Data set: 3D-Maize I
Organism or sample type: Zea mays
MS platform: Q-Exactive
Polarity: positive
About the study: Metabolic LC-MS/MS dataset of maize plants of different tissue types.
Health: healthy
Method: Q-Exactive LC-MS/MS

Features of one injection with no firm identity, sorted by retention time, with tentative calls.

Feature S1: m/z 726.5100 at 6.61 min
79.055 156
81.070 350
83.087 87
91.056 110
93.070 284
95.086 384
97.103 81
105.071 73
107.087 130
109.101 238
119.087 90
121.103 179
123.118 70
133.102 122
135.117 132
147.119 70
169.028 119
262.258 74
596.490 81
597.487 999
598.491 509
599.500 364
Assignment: Composition C40H73NO8P+; not identified further. Likely class: Glycerophospholipids. Confidence 0.98.
Annotated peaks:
79.055 = C6H7+
81.070 = C6H9+
93.070 = C7H9+
95.086 = C7H11+
109.101 = C8H13+
133.102 = C10H13+
135.117 = C10H15+

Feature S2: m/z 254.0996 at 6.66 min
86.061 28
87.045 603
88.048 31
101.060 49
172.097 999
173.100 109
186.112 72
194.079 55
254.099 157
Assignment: Tentatively 2-[acetyl(2-acetyloxyethyl)amino]ethyl acetate, CC(=O)OCCN(CCOC(C)=O)C(C)=O (C10H17NO5, [M+Na]+). Likely class: Carboxylic acids and derivatives. Confidence 0.65.
Ranked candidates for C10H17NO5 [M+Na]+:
2-[acetyl(2-acetyloxyethyl)amino]ethyl acetate, CC(=O)OCCN(CCOC(C)=O)C(C)=O: 0.65
other: 0.35
Annotated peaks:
87.045 = C4H7O2+
101.060 = C5H9O2+
172.097 = C8H14NO3+ (loss of C2H3NaO2)
186.112 = C9H16NO3+ (loss of CHNaO2)
194.079 = C8H13NNaO3+ (loss of C2H4O2)
254.099 = C10H17NNaO5+ precursor

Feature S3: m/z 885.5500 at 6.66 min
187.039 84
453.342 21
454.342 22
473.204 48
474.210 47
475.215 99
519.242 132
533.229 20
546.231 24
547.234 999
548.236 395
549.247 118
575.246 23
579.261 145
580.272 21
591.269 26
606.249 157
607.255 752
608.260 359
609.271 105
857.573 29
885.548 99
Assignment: Ion C55H73N4O6+, likely [M+H]+ of C55H72N4O6; structure open. Likely class: Tetrapyrroles and derivatives. Confidence 0.88.
Ranked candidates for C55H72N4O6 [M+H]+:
C=CC1=C(C)C2=NC1=CC1=NC(=C(CC)C1=CO)C=c1[nH]c3c(c1C)C(=O)C(C(=O)OC)C=3C1=NC(=C2)C(C)C1CCC(=O)OCC=C(C)CCCC(C)CCCC(C)CCCC(C)C: 0.30
C=CC1=C(C)C2=NC1=CC1=NC(=CC3=NC4=C(C5=NC(=C2)C(C)C5CCC(=O)OCC=C(C)CCCC(C)CCCC(C)CCCC(C)C)C(O)(C(=O)OC)C(=O)C4=C3C)C(CC)=C1C: 0.07
C=CC1=C2C=C3N=C(C=c4[nH]c5c(c4C)C(=O)C(C(=O)OC)C=5C4=NC(=CC(=N2)C1=CO)C(C)C4CCC(=O)OCC=C(C)CCCC(C)CCCC(C)CCCC(C)C)C(CC)=C3C: 0.04
other: 0.59
Annotated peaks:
187.039 = C11H7O3+
473.204 = C35H25N2+
547.234 = C33H31N4O4+
579.261 = C34H35N4O5+
606.249 = C35H34N4O6+•
607.255 = C35H35N4O6+
609.271 = C35H37N4O6+
885.548 = C55H73N4O6+ precursor

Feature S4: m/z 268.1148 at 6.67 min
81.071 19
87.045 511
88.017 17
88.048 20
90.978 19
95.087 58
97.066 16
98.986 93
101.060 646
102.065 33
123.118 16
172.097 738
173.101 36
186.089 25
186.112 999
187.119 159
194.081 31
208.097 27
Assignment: Tentative composition C11H19NNaO5+. This ion alone may not settle the call. Confidence 0.59.
Annotated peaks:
87.045 = C4H7O2+
95.087 = C7H11+
101.060 = C5H9O2+
172.097 = C8H14NO3+ (loss of C3H5NaO2)
186.112 = C9H16NO3+ (loss of C2H3NaO2)

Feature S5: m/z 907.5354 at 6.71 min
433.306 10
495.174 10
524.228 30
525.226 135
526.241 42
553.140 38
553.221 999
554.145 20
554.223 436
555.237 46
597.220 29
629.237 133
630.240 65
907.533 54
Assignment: Tentative composition C55H72N4NaO6+. Confidence 0.51.
Ranked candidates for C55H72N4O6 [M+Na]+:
Pheophytin-b, C=Cc1c(C)c2cc3nc(c4c5[nH]c(cc6nc(cc1[nH]2)C(C=O)=C6CC)c(C)c5C(=O)C4C(=O)OC)C(CCC(=O)OCC=C(C)CCCC(C)CCCC(C)CCCC(C)C)C3C: 0.13
other: 0.87
Annotated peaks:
526.241 = C36H32NO3+
553.221 = C33H30N4NaO3+
555.237 = C33H32N4NaO3+
629.237 = C35H34N4NaO6+
907.533 = C55H72N4NaO6+ precursor

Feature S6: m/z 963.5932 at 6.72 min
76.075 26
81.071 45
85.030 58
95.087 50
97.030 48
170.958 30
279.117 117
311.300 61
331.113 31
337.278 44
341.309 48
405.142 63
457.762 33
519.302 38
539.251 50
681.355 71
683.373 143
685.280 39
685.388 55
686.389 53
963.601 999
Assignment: Tentative composition C51H89NaO13P+.

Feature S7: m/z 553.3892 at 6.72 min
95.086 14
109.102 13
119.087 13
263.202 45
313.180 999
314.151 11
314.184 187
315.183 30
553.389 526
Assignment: Ion C30H58NaO5S+, likely [M+Na]+ of C30H58O5S; structure open.

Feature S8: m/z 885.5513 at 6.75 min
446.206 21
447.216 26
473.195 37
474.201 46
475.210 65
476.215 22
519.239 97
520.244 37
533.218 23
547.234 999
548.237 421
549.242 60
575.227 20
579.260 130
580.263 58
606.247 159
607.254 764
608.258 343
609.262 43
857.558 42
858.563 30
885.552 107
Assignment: Ion C55H73N4O6+, likely [M+H]+ of C55H72N4O6; structure open.

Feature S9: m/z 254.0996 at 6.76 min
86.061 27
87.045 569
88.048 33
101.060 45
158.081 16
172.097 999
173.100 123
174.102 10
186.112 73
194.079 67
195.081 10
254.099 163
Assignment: Tentatively 2-[acetyl(2-acetyloxyethyl)amino]ethyl acetate, CC(=O)OCCN(CCOC(C)=O)C(C)=O (C10H17NO5, [M+Na]+). Likely class: Carboxylic acids and derivatives. Confidence 0.65.
Ranked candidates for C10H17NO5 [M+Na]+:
2-[acetyl(2-acetyloxyethyl)amino]ethyl acetate, CC(=O)OCCN(CCOC(C)=O)C(C)=O: 0.65
other: 0.35
Annotated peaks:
87.045 = C4H7O2+
101.060 = C5H9O2+
172.097 = C8H14NO3+ (loss of C2H3NaO2)
186.112 = C9H16NO3+ (loss of CHNaO2)
194.079 = C8H13NNaO3+ (loss of C2H4O2)
254.099 = C10H17NNaO5+ precursor

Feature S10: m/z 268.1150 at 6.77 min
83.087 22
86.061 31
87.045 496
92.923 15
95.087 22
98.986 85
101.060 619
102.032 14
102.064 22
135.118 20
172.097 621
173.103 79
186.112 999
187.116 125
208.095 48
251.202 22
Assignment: Ion C11H19NNaO5+, likely [M+Na]+ of C11H19NO5; structure open. Likely class: Carboxylic acids and derivatives. This ion alone may not settle the call. Confidence 0.76.
Annotated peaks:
87.045 = C4H7O2+
101.060 = C5H9O2+
172.097 = C8H14NO3+ (loss of C3H5NaO2)
186.112 = C9H16NO3+ (loss of C2H3NaO2)
208.095 = C9H15NNaO3+ (loss of C2H4O2)

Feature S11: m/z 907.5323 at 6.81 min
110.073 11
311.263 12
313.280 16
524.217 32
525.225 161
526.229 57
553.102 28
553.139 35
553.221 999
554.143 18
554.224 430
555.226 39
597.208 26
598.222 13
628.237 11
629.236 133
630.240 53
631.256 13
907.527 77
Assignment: Tentative composition C55H72N4NaO6+. Confidence 0.51.
Ranked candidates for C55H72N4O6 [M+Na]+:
Pheophytin-b, C=Cc1c(C)c2cc3nc(c4c5[nH]c(cc6nc(cc1[nH]2)C(C=O)=C6CC)c(C)c5C(=O)C4C(=O)OC)C(CCC(=O)OCC=C(C)CCCC(C)CCCC(C)CCCC(C)C)C3C: 0.13
other: 0.87
Annotated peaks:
525.225 = C31H34NaO6+
629.236 = C35H34N4NaO6+
907.527 = C55H72N4NaO6+ precursor

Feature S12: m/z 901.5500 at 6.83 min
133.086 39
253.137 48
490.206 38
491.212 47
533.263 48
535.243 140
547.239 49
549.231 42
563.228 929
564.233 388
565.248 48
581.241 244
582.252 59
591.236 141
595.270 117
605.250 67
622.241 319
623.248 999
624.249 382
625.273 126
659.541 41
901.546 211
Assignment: Tentative composition C55H73N4O7+.

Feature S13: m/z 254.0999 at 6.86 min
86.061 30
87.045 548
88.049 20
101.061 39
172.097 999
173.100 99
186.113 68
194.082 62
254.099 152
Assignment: Tentatively 2-[acetyl(2-acetyloxyethyl)amino]ethyl acetate, CC(=O)OCCN(CCOC(C)=O)C(C)=O (C10H17NO5, [M+Na]+). Likely class: Carboxylic acids and derivatives. Confidence 0.65.
Ranked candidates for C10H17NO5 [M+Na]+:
2-[acetyl(2-acetyloxyethyl)amino]ethyl acetate, CC(=O)OCCN(CCOC(C)=O)C(C)=O: 0.65
other: 0.35
Annotated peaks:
87.045 = C4H7O2+
172.097 = C8H14NO3+ (loss of C2H3NaO2)
186.113 = C9H16NO3+ (loss of CHNaO2)
194.082 = C10H12NO3+ (loss of H5NaO2)
254.099 = C10H17NNaO5+ precursor

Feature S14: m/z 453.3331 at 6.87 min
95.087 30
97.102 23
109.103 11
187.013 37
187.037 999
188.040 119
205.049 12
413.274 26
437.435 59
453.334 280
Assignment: Tentative composition C28H46NaO3+. This ion alone may not settle the call. Confidence 0.86.
Annotated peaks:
187.037 = C9H8NaO3+
453.334 = C28H46NaO3+ precursor

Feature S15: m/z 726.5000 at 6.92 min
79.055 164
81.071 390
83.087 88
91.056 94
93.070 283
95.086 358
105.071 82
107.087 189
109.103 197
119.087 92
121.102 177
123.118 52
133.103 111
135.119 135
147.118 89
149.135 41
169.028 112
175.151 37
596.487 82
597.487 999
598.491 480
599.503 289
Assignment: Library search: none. No confident formula. Low-mass fragments fit 121.102 C9H13+, 95.086 C7H11+, 93.070 C7H9+, 81.071 C6H9+, 79.055 C6H7+.

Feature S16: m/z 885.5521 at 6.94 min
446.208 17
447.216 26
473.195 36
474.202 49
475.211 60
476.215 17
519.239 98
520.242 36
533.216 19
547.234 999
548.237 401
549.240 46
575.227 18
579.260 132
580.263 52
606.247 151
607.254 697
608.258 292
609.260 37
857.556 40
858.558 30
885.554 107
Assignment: Ion C55H73N4O6+, likely [M+H]+ of C55H72N4O6; structure open.

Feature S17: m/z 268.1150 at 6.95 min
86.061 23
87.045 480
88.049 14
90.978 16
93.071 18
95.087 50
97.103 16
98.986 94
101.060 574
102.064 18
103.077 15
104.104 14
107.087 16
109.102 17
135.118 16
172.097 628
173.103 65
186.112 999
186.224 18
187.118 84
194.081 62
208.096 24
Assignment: Tentative composition C11H19NNaO5+. This ion alone may not settle the call. Confidence 0.63.
Annotated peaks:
87.045 = C4H7O2+
95.087 = C7H11+
101.060 = C5H9O2+
172.097 = C8H14NO3+ (loss of C3H5NaO2)
186.112 = C9H16NO3+ (loss of C2H3NaO2)
194.081 = C10H12NO3+ (loss of CH7NaO2)

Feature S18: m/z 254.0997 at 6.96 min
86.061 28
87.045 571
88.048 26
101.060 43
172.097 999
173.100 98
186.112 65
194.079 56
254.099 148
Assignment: Tentatively 2-[acetyl(2-acetyloxyethyl)amino]ethyl acetate, CC(=O)OCCN(CCOC(C)=O)C(C)=O (C10H17NO5, [M+Na]+). Likely class: Carboxylic acids and derivatives. Confidence 0.65.
Ranked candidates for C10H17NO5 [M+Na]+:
2-[acetyl(2-acetyloxyethyl)amino]ethyl acetate, CC(=O)OCCN(CCOC(C)=O)C(C)=O: 0.65
other: 0.35
Annotated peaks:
87.045 = C4H7O2+
101.060 = C5H9O2+
172.097 = C8H14NO3+ (loss of C2H3NaO2)
186.112 = C9H16NO3+ (loss of CHNaO2)
194.079 = C8H13NNaO3+ (loss of C2H4O2)
254.099 = C10H17NNaO5+ precursor

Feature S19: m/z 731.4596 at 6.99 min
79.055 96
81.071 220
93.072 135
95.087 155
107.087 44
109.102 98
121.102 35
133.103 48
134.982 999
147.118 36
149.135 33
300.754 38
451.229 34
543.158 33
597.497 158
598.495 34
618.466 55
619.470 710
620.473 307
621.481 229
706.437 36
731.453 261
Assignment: Ion C40H69NaO8P+, likely [M+Na]+ of C40H69O8P; structure open. Likely class: Glycerophospholipids. This scan alone may not settle the call. Confidence 0.78.
Ranked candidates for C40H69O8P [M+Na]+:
CCC=CCC=CCC=CCCCCCCCC(=O)OC(COC(=O)CCCCCCCC=CCC=CCCCCC)COP(=O)(O)OC: 0.30
CCC=CCC=CCC=CCCCCCCCCCC(=O)OC(COC(=O)CCCCCCCC=CCC=CCCC)COP(=O)(O)OC: 0.08
CCC=CCC=CCC=CCC=CCCCCCCCCC(=O)OC(COC(=O)CCCCCCCC=CCCCC)COP(=O)(O)OC: 0.04
CCC=CCC=CCC=CCCCCCC(=O)OC(COC(=O)CCCCCCCCCC=CCC=CCCCCC)COP(=O)(O)OC: 0.04
other: 0.54
Annotated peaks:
79.055 = C6H7+
107.087 = C8H11+
109.102 = C8H13+
134.982 = CH5NaO4P+

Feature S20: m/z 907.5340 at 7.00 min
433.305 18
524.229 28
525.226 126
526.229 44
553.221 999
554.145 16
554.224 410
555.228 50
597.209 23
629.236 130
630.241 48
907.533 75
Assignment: Tentative composition C55H72N4NaO6+. Confidence 0.51.
Ranked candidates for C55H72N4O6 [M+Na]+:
Pheophytin-b, C=Cc1c(C)c2cc3nc(c4c5[nH]c(cc6nc(cc1[nH]2)C(C=O)=C6CC)c(C)c5C(=O)C4C(=O)OC)C(CCC(=O)OCC=C(C)CCCC(C)CCCC(C)CCCC(C)C)C3C: 0.13
other: 0.87
Annotated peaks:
553.221 = C33H30N4NaO3+
907.533 = C55H72N4NaO6+ precursor

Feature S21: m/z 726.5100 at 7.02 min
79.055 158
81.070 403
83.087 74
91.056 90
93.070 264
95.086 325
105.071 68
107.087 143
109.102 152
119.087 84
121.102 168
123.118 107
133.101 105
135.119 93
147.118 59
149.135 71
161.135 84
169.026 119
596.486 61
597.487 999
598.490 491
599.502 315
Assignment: Composition C40H73NO8P+; not identified further. Likely class: Glycerophospholipids. Confidence 0.98.
Annotated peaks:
79.055 = C6H7+
81.070 = C6H9+
93.070 = C7H9+
95.086 = C7H11+
109.102 = C8H13+
121.102 = C9H13+
133.101 = C10H13+
169.026 = C4H10O5P+

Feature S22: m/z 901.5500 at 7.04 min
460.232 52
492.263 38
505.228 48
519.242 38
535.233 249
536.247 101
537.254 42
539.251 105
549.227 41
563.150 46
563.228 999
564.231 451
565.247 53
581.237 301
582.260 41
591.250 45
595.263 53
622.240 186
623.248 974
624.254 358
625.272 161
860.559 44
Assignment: Tentative composition C55H73N4O7+.
